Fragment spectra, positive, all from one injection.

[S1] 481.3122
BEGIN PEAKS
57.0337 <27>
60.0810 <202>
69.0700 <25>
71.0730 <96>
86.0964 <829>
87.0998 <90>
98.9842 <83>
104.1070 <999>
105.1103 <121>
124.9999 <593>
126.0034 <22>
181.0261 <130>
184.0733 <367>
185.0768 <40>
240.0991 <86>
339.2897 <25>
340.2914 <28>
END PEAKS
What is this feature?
Tentatively the lipid LPC 15:1 (C23H46NO7P, [M+H]+). What was isolated is the M+1 isotope of that ion. Confidence 0.88. Elutes at 7.7 min.

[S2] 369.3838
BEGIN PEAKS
57.0701 <214> [C4H9+]
58.0652 <98> [C3H8N+]
71.0855 <131> [C5H11+]
85.1015 <39>
86.0964 <59> [C5H12N+]
87.0448 <40>
156.0724 <39>
258.2514 <44>
324.3258 <999> [C21H42NO+ (loss of C2H7N)]
369.3830 <954> [C23H49N2O+ precursor]
END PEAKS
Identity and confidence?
[M+H]+ of C23H48N2O; probably Stearamidopropyl dimethylamine, CCCCCCCCCCCCCCCCCC(=O)NCCCN(C)C or a near isomer. Confidence 0.78. Elutes at 7.3 min.
Ranked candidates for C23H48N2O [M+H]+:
  Stearamidopropyl dimethylamine, CCCCCCCCCCCCCCCCCC(=O)NCCCN(C)C: 78%
  other: 22%

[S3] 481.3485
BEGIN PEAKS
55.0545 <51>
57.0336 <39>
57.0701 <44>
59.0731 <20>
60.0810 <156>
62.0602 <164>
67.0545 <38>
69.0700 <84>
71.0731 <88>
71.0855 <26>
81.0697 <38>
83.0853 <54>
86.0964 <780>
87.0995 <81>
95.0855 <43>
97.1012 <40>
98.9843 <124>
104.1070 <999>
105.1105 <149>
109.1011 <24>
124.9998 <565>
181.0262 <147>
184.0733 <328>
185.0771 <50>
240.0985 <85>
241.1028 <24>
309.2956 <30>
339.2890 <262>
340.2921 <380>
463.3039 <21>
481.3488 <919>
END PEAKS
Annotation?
Ion C24H51NO6P+, likely [M+H]+ of C24H50NO6P; structure open. Class: Glycerophospholipids. What was isolated is the M+1 isotope of that ion. Confidence 0.83. Elutes at 7.7 min.

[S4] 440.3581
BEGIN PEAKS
57.0702 <382> [C4H9+]
61.0554 <55>
71.0856 <560> [C5H11+]
73.9823 <52>
79.0859 <50>
83.0854 <119> [C6H11+]
85.1010 <499> [C6H13+]
89.0596 <999> [C4H9O2+]
133.0857 <568> [C6H13O3+]
141.1635 <97> [C10H21+]
177.1119 <190> [C8H17O4+]
229.2165 <98> [C14H29O2+]
283.1748 <343> [C12H27O7+]
351.2031 <67>
423.3310 <729> [C22H47O7+ (loss of NH3)]
END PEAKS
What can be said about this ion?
Tentatively CCCCCCCCCCOCCOCCOCCOCCOCCOCCO or a related isomer (C22H46O7, [M+NH4]+). Confidence 0.63. Elutes at 7.4 min.
Ranked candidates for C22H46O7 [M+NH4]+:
  CCCCCCCCCCOCCOCCOCCOCCOCCOCCO: 63%
  CC(C)CCCCCCCOCCOCCOCCOCCOCCOCCO: 6%
  other: 31%

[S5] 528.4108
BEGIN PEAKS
50.0406 <51>
55.0546 <113> [C4H7+]
57.0340 <86> [C3H5O+]
57.0703 <199> [C4H9+]
63.9642 <60>
67.0545 <334> [C5H7+]
69.0702 <69> [C5H9+]
71.0858 <292> [C5H11+]
79.0542 <174> [C6H7+]
81.0700 <253> [C6H9+]
83.0852 <79> [C6H11+]
85.1014 <176> [C6H13+]
89.0597 <596> [C4H9O2+]
91.0543 <152> [C7H7+]
93.0702 <123> [C7H9+]
105.0702 <79> [C8H9+]
131.0859 <75> [C10H11+]
133.0861 <248> [C6H13O3+]
177.1123 <97> [C8H17O4+]
302.2312 <75>
371.2261 <78> [C16H35O9+]
387.2887 <999>
511.3810 <124>
END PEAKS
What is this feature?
The ion is C26H58NO9+. This scan alone may not settle the call. Confidence 0.91. Elutes at 7.4 min.

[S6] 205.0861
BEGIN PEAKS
57.0701 <102> [C4H9+]
65.0387 <46> [C5H5+]
93.0335 <21>
121.0284 <133> [C7H5O2+ (loss of C5H8O)]
121.0395 <44>
149.0234 <999> [C8H5O3+ (loss of C4H8)]
END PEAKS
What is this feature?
[M+H-H2O]+ of C12H14O4; best candidate, uncertain: Monobutyl phthalate, CCCCOC(=O)c1ccccc1C(=O)O. Confidence 0.70. Elutes at 7.7 min.
Ranked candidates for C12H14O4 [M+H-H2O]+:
  Monobutyl phthalate, CCCCOC(=O)c1ccccc1C(=O)O: 70%
  other: 30%

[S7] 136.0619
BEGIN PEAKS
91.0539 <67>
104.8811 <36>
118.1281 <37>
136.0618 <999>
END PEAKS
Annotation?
The ion is C5H6N5+. Elutes at 8.0 min.

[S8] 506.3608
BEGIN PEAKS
60.0810 <98> [C3H10N+]
70.0343 <29>
85.9091 <31>
86.0965 <314> [C5H12N+]
104.1070 <999> [C5H14NO+]
125.0000 <166> [C2H6O4P+]
135.1734 <36>
151.8602 <38>
184.0737 <163> [C5H15NO4P+]
256.0650 <37>
271.2256 <40>
296.1236 <41>
494.3459 <40>
506.3602 <385> [C26H53NO6P+ precursor]
END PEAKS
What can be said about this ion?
Ion C26H53NO6P+, likely [M+H]+ of C26H52NO6P; structure open. Confidence 0.91. Elutes at 7.5 min.

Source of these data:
Species: Homo sapiens
Acquired on: Q Exactive
Run details: clinical group: cystic fibrosis; treatment: after Trikafta
Data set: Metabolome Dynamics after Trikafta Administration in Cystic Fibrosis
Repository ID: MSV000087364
